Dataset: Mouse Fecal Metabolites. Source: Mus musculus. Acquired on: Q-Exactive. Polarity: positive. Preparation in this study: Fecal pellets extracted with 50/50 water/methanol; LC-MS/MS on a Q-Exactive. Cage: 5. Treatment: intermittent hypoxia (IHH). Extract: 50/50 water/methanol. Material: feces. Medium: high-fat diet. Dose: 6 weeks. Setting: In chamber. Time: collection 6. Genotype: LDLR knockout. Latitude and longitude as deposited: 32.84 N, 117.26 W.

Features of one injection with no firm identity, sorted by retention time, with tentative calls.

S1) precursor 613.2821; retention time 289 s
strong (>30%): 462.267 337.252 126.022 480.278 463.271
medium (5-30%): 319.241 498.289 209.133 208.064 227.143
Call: [M+NH4]+ of C26H45NO10S2; a weak lead is 3-Sulfocholyltaurine, CC(CCC(=O)NCCS(=O)(=O)O)C1CCC2C3C(O)CC4CC(OS(=O)(=O)O)CCC4(C)C3CC(O)C12C or something close to it. Likely class: Steroids and steroid derivatives.
Peak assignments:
  126.022 = C2H8NO3S+
  208.064 = C7H14NO4S+
  227.143 = C16H19O+
  462.267 = C22H40NO9+
  498.289 = C23H48NO6S2+
Chance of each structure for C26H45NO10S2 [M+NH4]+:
  3-Sulfocholyltaurine, CC(CCC(=O)NCCS(=O)(=O)O)C1CCC2C3C(O)CC4CC(OS(=O)(=O)O)CCC4(C)C3CC(O)C12C (0.28)
  CC(CCC(=O)NCCS(=O)(=O)O)C1CCC2C3C(OS(=O)(=O)O)CC4CC(O)CCC4(C)C3CC(O)C12C (0.14)
  CC(CCC(=O)NCCS(=O)(=O)O)C1CCC2C3C(O)CC4CC(O)CCC4(C)C3CC(OS(=O)(=O)O)C12C (in silico) (0.03)
  none of these (0.55)

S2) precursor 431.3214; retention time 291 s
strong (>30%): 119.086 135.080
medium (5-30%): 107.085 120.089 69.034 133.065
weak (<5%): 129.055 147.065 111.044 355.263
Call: By mass alone: 119.086 C9H11+, 107.085 C8H11+. Formula candidates: C21H43N4O5+ (score 0.11, explains 86%).

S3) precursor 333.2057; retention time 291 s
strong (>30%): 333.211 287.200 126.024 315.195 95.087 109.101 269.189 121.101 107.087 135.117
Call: Neutral losses: H2O to 315.195, CH2O2 to 287.200, CH2O2 + H2O to 269.189. By mass alone: 135.117 C10H15+, 121.101 C9H13+, 109.101 C8H13+, 107.087 C8H11+, 95.087 C7H11+.

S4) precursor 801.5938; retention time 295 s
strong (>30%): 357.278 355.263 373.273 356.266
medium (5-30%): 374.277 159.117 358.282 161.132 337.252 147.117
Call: By mass alone: 161.132 C12H17+, 159.117 C12H15+, 147.117 C11H15+.

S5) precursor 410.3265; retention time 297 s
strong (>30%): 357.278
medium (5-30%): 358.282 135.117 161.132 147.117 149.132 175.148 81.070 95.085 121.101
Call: Likely Deoxycholic acid, CC(CCC(=O)O)C1CCC2C3CCC4CC(O)CCC4(C)C3CC(O)C12C or a close isomer (C24H40O4, [M+NH4]+).
Peak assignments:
  81.070 = C6H9+
  95.085 = C7H11+
  121.101 = C9H13+
  135.117 = C10H15+
  147.117 = C11H15+
  149.132 = C11H17+
  161.132 = C12H17+
  175.148 = C13H19+
  357.278 = C24H37O2+
Chance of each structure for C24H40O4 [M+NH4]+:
  Deoxycholic acid, CC(CCC(=O)O)C1CCC2C3CCC4CC(O)CCC4(C)C3CC(O)C12C (0.41)
  Hyodeoxycholic acid, CC(CCC(=O)O)C1CCC2C3CC(O)C4CC(O)CCC4(C)C3CCC12C (0.08)
  ChenoDeoxyCholic acid, CC(CCC(=O)O)C1CCC2C3C(O)CC4CC(O)CCC4(C)C3CCC12C (0.08)
  CC(CCC(=O)O)C1CCC2C3CCC4CC(O)CCC4(C)C3C(O)CC12C (0.04)
  11beta,12beta-Dihydroxy-5beta-cholan-24-oic Acid, CC(CCC(=O)O)C1CCC2C3CCC4CCCCC4(C)C3C(O)C(O)C12C (0.04)
  none of these (0.35)

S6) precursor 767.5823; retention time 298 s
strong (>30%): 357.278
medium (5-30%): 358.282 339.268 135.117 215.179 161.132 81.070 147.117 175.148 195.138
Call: [M+H]+ of C48H78O7; a weak lead is CC(CCC(=O)OC1CCC2(C)C(CCC3C2CC(O)C2(C)C(C(C)CCC(=O)O)CCC32)C1)C1CCC2C3CCC4CC(O)CCC4(C)C3CC(O)C12C or something close to it.
Peak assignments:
  81.070 = C6H9+
  135.117 = C10H15+
  147.117 = C11H15+
  161.132 = C12H17+
  175.148 = C13H19+
  195.138 = C12H19O2+
  215.179 = C16H23+
  339.268 = C24H35O+
  357.278 = C24H37O2+

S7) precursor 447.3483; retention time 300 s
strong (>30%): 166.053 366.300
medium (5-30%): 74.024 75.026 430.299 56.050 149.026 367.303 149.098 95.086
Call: Tentative composition C28H47O4+. A better scan would help confirm this. Some main peaks are unassigned, so the spectrum may be mixed.

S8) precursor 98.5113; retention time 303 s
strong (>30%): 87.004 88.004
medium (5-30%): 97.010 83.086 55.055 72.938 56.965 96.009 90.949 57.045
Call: No confident match or formula.

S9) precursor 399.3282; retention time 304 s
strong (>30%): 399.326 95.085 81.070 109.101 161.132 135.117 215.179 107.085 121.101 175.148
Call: C27H43O2+; most likely C27H46O4 as [M+H-2H2O]+. No structure assigned. Likely class: Steroids and steroid derivatives.
Peak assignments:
  81.070 = C6H9+
  95.085 = C7H11+
  107.085 = C8H11+
  109.101 = C8H13+
  121.101 = C9H13+
  135.117 = C10H15+
  161.132 = C12H17+
  175.148 = C13H19+
  215.179 = C16H23+
  399.326 = C27H43O2+ (precursor)
Chance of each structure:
  3beta,7beta-Dihydroxy-5beta-cholestan-26-oic acid, CC(CCCC(C)C1CCC2C3C(O)CC4CC(O)CCC4(C)C3CCC12C)C(=O)O as [M+H-2H2O]+ (0.21)
  3-hydroxy-5-cholestenoic acid, CC(CCCC(C)C1CCC2C3CC=C4CC(O)CCC4(C)C3CCC12C)C(=O)O as [M+H-H2O]+ (0.20)
  none of these (0.59)

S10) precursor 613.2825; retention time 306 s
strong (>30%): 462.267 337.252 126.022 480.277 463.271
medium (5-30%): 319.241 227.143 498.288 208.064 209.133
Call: [M+NH4]+ of C26H45NO10S2; a weak lead is 3-Sulfocholyltaurine, CC(CCC(=O)NCCS(=O)(=O)O)C1CCC2C3C(O)CC4CC(OS(=O)(=O)O)CCC4(C)C3CC(O)C12C or something close to it. Likely class: Steroids and steroid derivatives.
Peak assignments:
  126.022 = C2H8NO3S+
  208.064 = C7H14NO4S+
  227.143 = C16H19O+
  462.267 = C22H40NO9+
  480.277 = C22H42NO10+
Chance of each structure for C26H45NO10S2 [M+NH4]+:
  3-Sulfocholyltaurine, CC(CCC(=O)NCCS(=O)(=O)O)C1CCC2C3C(O)CC4CC(OS(=O)(=O)O)CCC4(C)C3CC(O)C12C (0.28)
  CC(CCC(=O)NCCS(=O)(=O)O)C1CCC2C3C(OS(=O)(=O)O)CC4CC(O)CCC4(C)C3CC(O)C12C (0.14)
  CC(CCC(=O)NCCS(=O)(=O)O)C1CCC2C3C(O)CC4CC(O)CCC4(C)C3CC(OS(=O)(=O)O)C12C (in silico) (0.03)
  none of these (0.55)

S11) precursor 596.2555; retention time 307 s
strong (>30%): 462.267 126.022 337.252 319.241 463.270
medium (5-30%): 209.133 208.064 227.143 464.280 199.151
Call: [M+H]+ of C26H45NO10S2; a weak lead is 3-Sulfocholyltaurine, CC(CCC(=O)NCCS(=O)(=O)O)C1CCC2C3C(O)CC4CC(OS(=O)(=O)O)CCC4(C)C3CC(O)C12C or something close to it.
Peak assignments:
  126.022 = C2H8NO3S+
  199.151 = C12H23S+
  208.064 = C7H14NO4S+
  209.133 = C16H17+
  227.143 = C16H19O+
  319.241 = C24H31+
  337.252 = C24H33O+
  462.267 = C22H40NO9+
Chance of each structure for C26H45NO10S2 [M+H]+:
  3-Sulfocholyltaurine, CC(CCC(=O)NCCS(=O)(=O)O)C1CCC2C3C(O)CC4CC(OS(=O)(=O)O)CCC4(C)C3CC(O)C12C (0.40)
  CC(CCC(=O)NCCS(=O)(=O)O)C1CCC2C3C(OS(=O)(=O)O)CC4CC(O)CCC4(C)C3CC(O)C12C (0.13)
  CC(CCC(=O)NCCS(=O)(=O)O)C1CCC2C3C(OS(=O)(=O)O)C(O)C4CC(O)CCC4(C)C3CCC12C (0.06)
  none of these (0.41)

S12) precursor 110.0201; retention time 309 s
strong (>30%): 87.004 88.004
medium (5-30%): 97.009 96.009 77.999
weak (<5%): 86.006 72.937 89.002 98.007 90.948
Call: Likely magnesium adduct ion: MgC2H4N3O+. A better scan would help confirm this.

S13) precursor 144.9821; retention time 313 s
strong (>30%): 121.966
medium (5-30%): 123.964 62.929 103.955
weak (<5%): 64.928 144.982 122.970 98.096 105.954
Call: Reads as inorganic or metal-containing ion.

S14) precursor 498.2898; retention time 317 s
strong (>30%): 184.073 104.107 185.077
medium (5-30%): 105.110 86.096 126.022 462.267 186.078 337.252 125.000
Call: Neutral losses: 2 H2O to 462.267. By mass alone: 104.107 C5H14NO+, 86.096 C5H12N+.

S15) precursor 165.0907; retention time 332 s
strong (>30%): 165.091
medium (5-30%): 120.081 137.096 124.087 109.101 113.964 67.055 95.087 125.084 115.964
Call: Neutral losses: CO to 137.096. By mass alone: 120.081 C8H10N+, 109.101 C8H13+, 95.087 C7H11+, 67.055 C5H7+.

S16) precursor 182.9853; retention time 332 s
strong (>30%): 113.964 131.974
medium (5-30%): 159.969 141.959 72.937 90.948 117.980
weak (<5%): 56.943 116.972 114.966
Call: Reads as inorganic or metal-containing ion.

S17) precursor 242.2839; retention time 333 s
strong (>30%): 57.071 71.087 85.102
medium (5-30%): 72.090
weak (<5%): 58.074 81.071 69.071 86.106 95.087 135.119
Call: Formula candidates: C16H36N+ (score 0.81, explains 68%). If C16H36N+: fragment formulas: 85.102 C6H13+, 71.087 C5H11+, 57.071 C4H9+.

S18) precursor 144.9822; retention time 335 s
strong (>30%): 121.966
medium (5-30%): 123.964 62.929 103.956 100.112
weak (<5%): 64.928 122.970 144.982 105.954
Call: Reads as inorganic or metal-containing ion.

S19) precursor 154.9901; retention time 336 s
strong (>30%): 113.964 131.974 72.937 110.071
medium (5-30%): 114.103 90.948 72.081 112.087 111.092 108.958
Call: Likely iron adduct ion: FeC4H7N2O+.

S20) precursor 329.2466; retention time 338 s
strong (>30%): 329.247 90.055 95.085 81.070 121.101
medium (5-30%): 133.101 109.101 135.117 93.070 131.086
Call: The ion is C22H33O2+.
Peak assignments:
  81.070 = C6H9+
  93.070 = C7H9+
  95.085 = C7H11+
  109.101 = C8H13+
  121.101 = C9H13+
  131.086 = C10H11+
  133.101 = C10H13+
  135.117 = C10H15+
  329.247 = C22H33O2+ (precursor)

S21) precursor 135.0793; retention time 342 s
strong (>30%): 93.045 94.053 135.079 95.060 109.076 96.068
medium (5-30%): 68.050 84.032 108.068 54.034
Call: Tentative composition C9H11O+. A better scan would help confirm this. Some main peaks are unassigned, so the spectrum may be mixed.

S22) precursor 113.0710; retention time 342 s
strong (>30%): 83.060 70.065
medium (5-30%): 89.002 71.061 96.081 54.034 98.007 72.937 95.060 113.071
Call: C5H9N2O+; most likely C5H8N2O as [M+H]+. No structure assigned.
Peak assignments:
  54.034 = C3H4N+
  70.065 = C4H8N+
  71.061 = C3H7N2+
  83.060 = C4H7N2+
  95.060 = C5H7N2+
  113.071 = C5H9N2O+ (precursor)

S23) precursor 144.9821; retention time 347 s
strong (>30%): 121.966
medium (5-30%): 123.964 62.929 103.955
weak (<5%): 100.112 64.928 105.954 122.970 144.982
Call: Reads as inorganic or metal-containing ion.

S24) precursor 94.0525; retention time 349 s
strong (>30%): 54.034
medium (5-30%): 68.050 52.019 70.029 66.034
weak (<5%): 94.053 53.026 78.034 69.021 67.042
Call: By mass alone: 66.034 C4H4N+, 54.034 C3H4N+, 52.019 C3H2N+.

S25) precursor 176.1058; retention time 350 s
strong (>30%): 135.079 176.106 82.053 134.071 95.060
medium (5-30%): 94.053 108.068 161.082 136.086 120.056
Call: Tentative composition C11H14NO+. This spectrum alone may not be enough to confirm it.

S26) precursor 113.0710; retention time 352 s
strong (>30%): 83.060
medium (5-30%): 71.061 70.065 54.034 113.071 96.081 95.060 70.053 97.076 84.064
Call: C5H9N2O+; most likely C5H8N2O as [M+H]+. No structure assigned.
Peak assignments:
  54.034 = C3H4N+
  70.065 = C4H8N+
  71.061 = C3H7N2+
  83.060 = C4H7N2+
  95.060 = C5H7N2+
  113.071 = C5H9N2O+ (precursor)

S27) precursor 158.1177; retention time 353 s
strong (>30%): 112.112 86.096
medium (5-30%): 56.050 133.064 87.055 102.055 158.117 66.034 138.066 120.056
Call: C8H16NO2+; most likely C8H15NO2 as [M+H]+. No structure assigned.
Peak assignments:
  56.050 = C3H6N+
  66.034 = C4H4N+
  86.096 = C5H12N+
  102.055 = C4H8NO2+
  112.112 = C7H14N+
  158.117 = C8H16NO2+ (precursor)
Chance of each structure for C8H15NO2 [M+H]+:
  2-methyl-4-(2-methylpropyl)-1,3-oxazolidin-5-one, CC(C)CC1NC(C)OC1=O (0.19)
  none of these (0.81)

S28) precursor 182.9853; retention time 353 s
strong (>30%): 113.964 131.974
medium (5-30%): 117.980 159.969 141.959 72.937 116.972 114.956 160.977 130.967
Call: Reads as inorganic or metal-containing ion.

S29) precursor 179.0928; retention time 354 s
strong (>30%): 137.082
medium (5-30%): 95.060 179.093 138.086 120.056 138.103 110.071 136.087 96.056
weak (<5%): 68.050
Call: C8H11N4O+; most likely C8H10N4O as [M+H]+. No structure assigned.
Peak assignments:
  68.050 = C4H6N+
  95.060 = C5H7N2+
  96.056 = C4H6N3+
  110.071 = C5H8N3+
  120.056 = C6H6N3+
  136.087 = C7H10N3+
  137.082 = C6H9N4+
  179.093 = C8H11N4O+ (precursor)

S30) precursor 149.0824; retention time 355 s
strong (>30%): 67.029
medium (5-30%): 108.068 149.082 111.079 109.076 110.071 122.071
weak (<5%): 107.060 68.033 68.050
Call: C7H9N4+; most likely C7H8N4 as [M+H]+. No structure assigned.
Peak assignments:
  67.029 = C3H3N2+
  107.060 = C6H7N2+
  108.068 = C6H8N2+•
  109.076 = C6H9N2+
  110.071 = C5H8N3+
  122.071 = C6H8N3+
  149.082 = C7H9N4+ (precursor)
Chance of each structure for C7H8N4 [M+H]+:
  (2,6-dimethylpyrimidin-4-yl)cyanamide, Cc1cc(NC#N)nc(C)n1 (0.22)
  (4,6-Dimethylpyrimidin-2-yl)cyanamide, Cc1cc(C)nc(NC#N)n1 (0.14)
  5,7-dimethyl-[1,2,4]triazolo[1,5-a]pyrimidine, Cc1cc(C)n2ncnc2n1 (0.10)
  none of these (0.54)
